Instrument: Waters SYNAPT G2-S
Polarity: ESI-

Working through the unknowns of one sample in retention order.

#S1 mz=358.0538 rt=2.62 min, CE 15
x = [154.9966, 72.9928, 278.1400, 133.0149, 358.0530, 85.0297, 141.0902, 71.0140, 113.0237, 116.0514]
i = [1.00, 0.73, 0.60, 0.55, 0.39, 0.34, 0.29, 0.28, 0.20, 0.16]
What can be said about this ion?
No confident match or formula.

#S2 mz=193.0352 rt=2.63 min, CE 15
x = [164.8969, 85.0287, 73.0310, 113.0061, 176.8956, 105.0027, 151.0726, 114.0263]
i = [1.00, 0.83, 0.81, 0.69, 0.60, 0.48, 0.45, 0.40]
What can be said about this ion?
Tentative composition C6H9O7-. Some main peaks are unassigned, so the spectrum may be mixed.

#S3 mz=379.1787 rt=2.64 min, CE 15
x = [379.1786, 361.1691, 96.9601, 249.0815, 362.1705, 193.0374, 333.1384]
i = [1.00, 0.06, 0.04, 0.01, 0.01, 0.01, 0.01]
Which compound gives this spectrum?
Neutral losses: H2O to 361.1691, C2H6O to 333.1384. Candidate ion formulas, none certain: C17H31O7S- (77% of fragment height).

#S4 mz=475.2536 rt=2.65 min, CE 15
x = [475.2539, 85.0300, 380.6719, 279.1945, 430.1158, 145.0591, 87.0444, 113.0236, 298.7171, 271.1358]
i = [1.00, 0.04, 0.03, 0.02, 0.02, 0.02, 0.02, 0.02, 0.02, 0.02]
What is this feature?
Not annotated.

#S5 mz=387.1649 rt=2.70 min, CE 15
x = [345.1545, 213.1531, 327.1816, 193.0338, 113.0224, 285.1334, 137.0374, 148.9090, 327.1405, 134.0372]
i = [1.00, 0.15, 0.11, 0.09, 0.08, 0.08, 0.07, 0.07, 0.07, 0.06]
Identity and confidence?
C18H27O9-; most likely C18H28O9 as [M-H]-. No structure assigned. This scan alone may not settle the call. Confidence 0.86.
Assigned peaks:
345.1545 C16H25O8-
285.1334 C14H21O6-

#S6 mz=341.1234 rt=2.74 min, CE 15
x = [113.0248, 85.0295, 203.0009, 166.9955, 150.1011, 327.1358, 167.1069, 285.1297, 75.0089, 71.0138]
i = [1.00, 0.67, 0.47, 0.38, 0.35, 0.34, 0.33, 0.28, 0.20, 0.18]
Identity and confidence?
Tentative composition C16H21O8-. Confidence 0.81.
Assigned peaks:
167.1069 C10H15O2-
113.0248 C5H5O3-
85.0295 C4H5O2-
75.0089 C2H3O3-
71.0138 C3H3O2-

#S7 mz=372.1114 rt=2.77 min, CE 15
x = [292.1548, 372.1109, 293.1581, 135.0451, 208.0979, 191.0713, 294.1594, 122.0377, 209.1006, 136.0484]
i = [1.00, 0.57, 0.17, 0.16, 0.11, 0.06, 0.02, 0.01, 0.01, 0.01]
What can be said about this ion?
Neutral losses: SO3 to 292.1548. Candidate ion formulas, none certain: C16H22NO7S- (78% of fragment height). If right, neutral C16H23NO7S, [M-H]-. Under C16H22NO7S-: fragments: 292.1548 C16H22NO4-, 208.0979 C11H14NO3-, 191.0713 C11H11O3-, 135.0451 C8H7O2-.

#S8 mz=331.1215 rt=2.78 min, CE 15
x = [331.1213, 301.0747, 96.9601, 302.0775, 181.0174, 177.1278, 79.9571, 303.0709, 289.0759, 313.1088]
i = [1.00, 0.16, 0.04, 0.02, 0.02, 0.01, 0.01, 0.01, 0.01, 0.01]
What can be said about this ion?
Tentative composition C15H23O6S-. Confidence 0.69.
Assigned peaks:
331.1213 C15H23O6S- precursor
301.0747 C13H17O6S-
289.0759 C12H17O6S-
181.0174 C5H9O5S-
177.1278 C12H17O-
96.9601 HO4S-

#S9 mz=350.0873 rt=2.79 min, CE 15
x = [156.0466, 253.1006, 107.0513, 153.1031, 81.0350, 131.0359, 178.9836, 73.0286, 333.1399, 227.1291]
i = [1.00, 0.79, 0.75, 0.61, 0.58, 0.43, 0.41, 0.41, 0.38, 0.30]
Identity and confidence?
Tentative composition C16H16NO8-. This scan alone may not settle the call. Confidence 0.82.
Assigned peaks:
178.9836 C4H3O8-
156.0466 C10H6NO-
131.0359 C5H7O4-
107.0513 C7H7O-
81.0350 C5H5O-
73.0286 C3H5O2-
Ranked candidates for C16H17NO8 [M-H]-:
Cc1cc(=O)c2ccccc2n1OC1OC(C(=O)O)C(O)C(O)C1O: 0.05
Indolylacetylglucuronide, O=C(Cc1c[nH]c2ccccc12)OC1OC(C(=O)O)C(O)C(O)C1O: 0.04
O=C(O)C1OC(OC2C(=NO)C=Cc3ccccc32)C(O)C(O)C1O: 0.03
something else: 0.88

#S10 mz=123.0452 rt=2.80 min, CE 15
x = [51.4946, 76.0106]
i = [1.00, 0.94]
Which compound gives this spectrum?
Ion formula C7H7O2-; adduct and structure open. This scan alone may not settle the call. Some main peaks are unassigned, so the spectrum may be mixed.

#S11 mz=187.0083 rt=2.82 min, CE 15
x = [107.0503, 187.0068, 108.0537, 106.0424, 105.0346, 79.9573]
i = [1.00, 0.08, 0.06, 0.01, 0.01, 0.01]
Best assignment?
Likely p-Cresol sulfate, Cc1ccc(OS(=O)(=O)O)cc1 (C7H8O4S, [M-H]-). Confidence 0.72.
Assigned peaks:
187.0068 C7H7O4S- precursor
107.0503 C7H7O- from *Oc1ccc(C)cc1
Ranked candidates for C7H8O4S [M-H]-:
p-Cresol sulfate, Cc1ccc(OS(=O)(=O)O)cc1: 0.72
o-cresol sulfate, Cc1ccccc1OS(=O)(=O)O: 0.05
something else: 0.23

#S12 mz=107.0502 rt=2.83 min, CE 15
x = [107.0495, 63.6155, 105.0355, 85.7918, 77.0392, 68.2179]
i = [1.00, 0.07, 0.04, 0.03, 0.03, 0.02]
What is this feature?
Ion formula C7H7O-; adduct and structure open. This scan alone may not settle the call.

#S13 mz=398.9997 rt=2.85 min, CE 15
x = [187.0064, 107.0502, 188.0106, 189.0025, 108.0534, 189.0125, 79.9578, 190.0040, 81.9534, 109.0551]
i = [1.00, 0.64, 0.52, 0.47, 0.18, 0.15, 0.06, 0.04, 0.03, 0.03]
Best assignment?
Candidate ion formulas, none certain: C10H13N2O11P2- (89% of fragment height); C10H11N2O13S- (86% of fragment height).

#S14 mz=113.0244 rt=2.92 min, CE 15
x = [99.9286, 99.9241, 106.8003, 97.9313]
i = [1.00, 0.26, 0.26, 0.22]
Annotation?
Tentative composition C5H5O3-. Some main peaks are unassigned, so the spectrum may be mixed.

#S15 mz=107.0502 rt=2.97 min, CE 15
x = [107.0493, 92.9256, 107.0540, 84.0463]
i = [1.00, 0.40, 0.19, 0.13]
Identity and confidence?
Ion formula C7H7O-; adduct and structure open. May be an in-source fragment.

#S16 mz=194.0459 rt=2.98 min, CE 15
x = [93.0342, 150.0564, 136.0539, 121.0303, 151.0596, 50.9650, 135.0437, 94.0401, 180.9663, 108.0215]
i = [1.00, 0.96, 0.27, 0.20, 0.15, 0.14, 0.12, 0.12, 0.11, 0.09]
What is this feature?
Tentatively Salicyluric acid, O=C(O)CNC(=O)c1ccccc1O (C9H9NO4, [M-H]-). Confidence 0.53.
Assigned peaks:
150.0564 C8H8NO2-
121.0303 C7H5O2-
93.0342 C6H5O-
Ranked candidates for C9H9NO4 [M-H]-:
Salicyluric acid, O=C(O)CNC(=O)c1ccccc1O: 0.53
4-Hydroxyhippuric acid, O=C(O)CNC(=O)c1ccc(O)cc1: 0.05
something else: 0.42

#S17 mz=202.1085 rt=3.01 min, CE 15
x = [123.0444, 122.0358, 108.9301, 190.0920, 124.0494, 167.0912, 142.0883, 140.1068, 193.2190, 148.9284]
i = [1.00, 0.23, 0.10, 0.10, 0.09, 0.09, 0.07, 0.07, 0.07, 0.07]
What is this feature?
Tentative composition C9H16NO4-. Confidence 0.57.
Assigned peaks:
142.0883 C7H12NO2-
123.0444 C7H7O2-

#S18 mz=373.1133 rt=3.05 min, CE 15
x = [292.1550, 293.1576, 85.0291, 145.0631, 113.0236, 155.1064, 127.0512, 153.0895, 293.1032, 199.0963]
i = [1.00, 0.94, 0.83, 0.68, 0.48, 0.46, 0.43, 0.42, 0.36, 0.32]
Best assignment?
Tentative composition C16H21O10-. This scan alone may not settle the call. Some main peaks are unassigned, so the spectrum may be mixed.

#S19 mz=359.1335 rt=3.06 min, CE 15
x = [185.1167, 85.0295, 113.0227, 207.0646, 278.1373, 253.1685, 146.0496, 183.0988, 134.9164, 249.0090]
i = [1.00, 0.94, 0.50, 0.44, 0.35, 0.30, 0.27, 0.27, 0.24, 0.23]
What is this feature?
Tentative composition C16H23O9-. This scan alone may not settle the call. Some main peaks are unassigned, so the spectrum may be mixed.

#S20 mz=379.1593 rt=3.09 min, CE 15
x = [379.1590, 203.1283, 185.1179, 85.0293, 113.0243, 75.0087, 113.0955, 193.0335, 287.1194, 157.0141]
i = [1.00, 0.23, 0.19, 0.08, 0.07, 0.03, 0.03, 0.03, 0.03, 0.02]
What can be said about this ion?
C16H27O10-; most likely C16H28O10 as [M-H]-. No structure assigned. This scan alone may not settle the call. Confidence 0.72.
Assigned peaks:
379.1590 C16H27O10- precursor
203.1283 C10H19O4-
185.1179 C10H17O3-
157.0141 C6H5O5-
113.0243 C5H5O3-
85.0293 C4H5O2-
75.0087 C2H3O3-

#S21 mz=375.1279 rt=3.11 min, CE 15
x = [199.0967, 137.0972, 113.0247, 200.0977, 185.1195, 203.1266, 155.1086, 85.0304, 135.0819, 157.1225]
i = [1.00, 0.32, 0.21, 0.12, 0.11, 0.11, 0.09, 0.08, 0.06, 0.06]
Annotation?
Tentative composition C16H23O10-. Confidence 0.66.
Assigned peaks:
199.0967 C10H15O4-
185.1195 C10H17O3-
157.1225 C9H17O2-
155.1086 C9H15O2-
137.0972 C9H13O-
135.0819 C9H11O-
113.0247 C5H5O3-
85.0304 C4H5O2-

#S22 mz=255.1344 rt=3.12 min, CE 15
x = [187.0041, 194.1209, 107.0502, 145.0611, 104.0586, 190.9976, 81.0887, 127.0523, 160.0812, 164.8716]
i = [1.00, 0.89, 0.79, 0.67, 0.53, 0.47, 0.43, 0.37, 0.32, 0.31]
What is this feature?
Tentative composition C12H19N2O4-. This scan alone may not settle the call. Some main peaks are unassigned, so the spectrum may be mixed.

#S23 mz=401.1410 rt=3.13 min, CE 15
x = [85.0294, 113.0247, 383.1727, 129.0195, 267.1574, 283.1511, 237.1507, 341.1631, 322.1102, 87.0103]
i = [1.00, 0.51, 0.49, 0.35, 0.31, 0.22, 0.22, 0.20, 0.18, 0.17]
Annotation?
C16H26NaO10-; most likely C16H28O10 as [M+Na-2H]-. No structure assigned. Another ion of the same compound would help confirm this. Confidence 0.84.
Assigned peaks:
283.1511 C13H24NaO5-
267.1574 C13H24NaO4-
237.1507 C14H21O3-
129.0195 C5H5O4-
113.0247 C5H5O3-
85.0294 C4H5O2-

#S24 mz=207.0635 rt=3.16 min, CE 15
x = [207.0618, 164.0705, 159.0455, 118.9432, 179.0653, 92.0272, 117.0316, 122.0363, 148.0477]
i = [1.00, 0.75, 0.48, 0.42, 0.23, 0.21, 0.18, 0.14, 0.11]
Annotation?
Ion formula C9H12NaO4-; adduct and structure open. Another ion of the same compound would help confirm this.

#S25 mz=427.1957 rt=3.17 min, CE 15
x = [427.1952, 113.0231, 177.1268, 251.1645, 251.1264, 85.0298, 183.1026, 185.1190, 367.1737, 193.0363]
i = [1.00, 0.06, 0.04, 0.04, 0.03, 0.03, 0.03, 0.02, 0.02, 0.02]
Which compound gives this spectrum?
Tentative composition C21H31O9-. This scan alone may not settle the call.

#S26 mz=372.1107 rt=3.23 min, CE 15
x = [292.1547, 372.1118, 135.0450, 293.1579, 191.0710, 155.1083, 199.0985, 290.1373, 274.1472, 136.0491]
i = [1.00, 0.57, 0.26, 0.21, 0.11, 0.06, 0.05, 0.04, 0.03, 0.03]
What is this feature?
Neutral losses: SO3 to 292.1547. Candidate ion formulas, none certain: C16H22NO7S- (74% of fragment height). If right, neutral C16H23NO7S, [M-H]-. Under C16H22NO7S-: fragments: 292.1547 C16H22NO4-, 199.0985 C10H15O4-, 191.0710 C11H11O3-, 155.1083 C9H15O2-, 135.0450 C8H7O2-.

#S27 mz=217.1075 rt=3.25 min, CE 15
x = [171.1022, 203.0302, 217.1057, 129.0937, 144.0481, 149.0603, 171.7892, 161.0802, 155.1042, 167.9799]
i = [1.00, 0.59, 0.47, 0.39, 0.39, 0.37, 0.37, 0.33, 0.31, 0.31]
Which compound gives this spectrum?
Tentative composition C10H17O5-. Some main peaks are unassigned, so the spectrum may be mixed.

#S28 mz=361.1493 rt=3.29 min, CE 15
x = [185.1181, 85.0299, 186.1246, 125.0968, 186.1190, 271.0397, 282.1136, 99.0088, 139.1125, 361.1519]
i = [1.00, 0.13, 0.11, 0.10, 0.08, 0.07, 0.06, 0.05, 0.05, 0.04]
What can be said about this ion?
C16H25O9-; most likely C16H26O9 as [M-H]-. No structure assigned. Confidence 0.79.
Assigned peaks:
361.1519 C16H25O9- precursor
185.1181 C10H17O3-
139.1125 C9H15O-
125.0968 C8H13O-
99.0088 C4H3O3-
85.0299 C4H5O2-

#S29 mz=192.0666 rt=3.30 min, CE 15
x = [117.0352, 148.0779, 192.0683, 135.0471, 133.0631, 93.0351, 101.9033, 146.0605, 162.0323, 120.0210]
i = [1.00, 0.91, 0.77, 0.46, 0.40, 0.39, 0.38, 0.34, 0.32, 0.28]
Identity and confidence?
Tentative composition C10H10NO3-. Confidence 0.70.
Assigned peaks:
192.0683 C10H10NO3- precursor
148.0779 C9H10NO-
146.0605 C9H8NO-
117.0352 C8H5O-
93.0351 C6H5O-

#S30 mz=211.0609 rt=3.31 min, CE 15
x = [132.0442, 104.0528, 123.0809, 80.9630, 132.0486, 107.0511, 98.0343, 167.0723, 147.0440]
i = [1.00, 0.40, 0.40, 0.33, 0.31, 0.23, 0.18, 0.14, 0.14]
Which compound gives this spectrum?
Tentative composition C10H11O5-. Confidence 0.79.
Assigned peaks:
167.0723 C9H11O3-
147.0440 C9H7O2-
123.0809 C8H11O-
107.0511 C7H7O-
Ranked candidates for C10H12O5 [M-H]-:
2-(2-carboxyethyl)-4,5-dimethylfuran-3-carboxylic acid, Cc1oc(CCC(=O)O)c(C(=O)O)c1C: 0.16
something else: 0.84

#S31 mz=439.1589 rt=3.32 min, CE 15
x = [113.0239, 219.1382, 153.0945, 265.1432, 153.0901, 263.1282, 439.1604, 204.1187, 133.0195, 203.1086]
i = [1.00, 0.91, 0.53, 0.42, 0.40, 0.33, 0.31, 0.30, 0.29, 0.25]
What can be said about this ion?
C21H27O10-; most likely C21H28O10 as [M-H]-. No structure assigned. This scan alone may not settle the call. Confidence 0.82.
Assigned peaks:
439.1604 C21H27O10- precursor
265.1432 C15H21O4-
263.1282 C15H19O4-
219.1382 C14H19O2-
203.1086 C13H15O2-
113.0239 C5H5O3-
Ranked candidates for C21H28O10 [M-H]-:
CC(C=CC1(O)C(C)=CC(=O)CC1(C)C)=CC(=O)OC1OC(C(=O)O)C(O)C(O)C1O (in silico): 0.12
something else: 0.88

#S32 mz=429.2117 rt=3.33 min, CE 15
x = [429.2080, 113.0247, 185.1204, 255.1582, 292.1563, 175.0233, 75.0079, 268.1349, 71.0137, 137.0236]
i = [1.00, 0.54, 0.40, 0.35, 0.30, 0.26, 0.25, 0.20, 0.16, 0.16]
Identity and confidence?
Unassigned.

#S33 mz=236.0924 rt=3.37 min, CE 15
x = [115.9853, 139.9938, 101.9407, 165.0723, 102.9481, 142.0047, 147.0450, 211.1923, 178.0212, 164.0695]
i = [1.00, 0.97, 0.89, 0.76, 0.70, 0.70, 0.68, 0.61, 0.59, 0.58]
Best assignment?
Ion formula C12H14NO4-; adduct and structure open. This scan alone may not settle the call. Some main peaks are unassigned, so the spectrum may be mixed.

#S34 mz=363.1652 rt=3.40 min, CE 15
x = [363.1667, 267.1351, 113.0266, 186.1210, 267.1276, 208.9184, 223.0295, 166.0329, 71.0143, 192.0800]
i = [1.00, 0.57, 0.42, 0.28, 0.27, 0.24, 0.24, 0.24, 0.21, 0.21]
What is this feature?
Ion formula C16H27O9-; adduct and structure open. This scan alone may not settle the call. Some main peaks are unassigned, so the spectrum may be mixed.
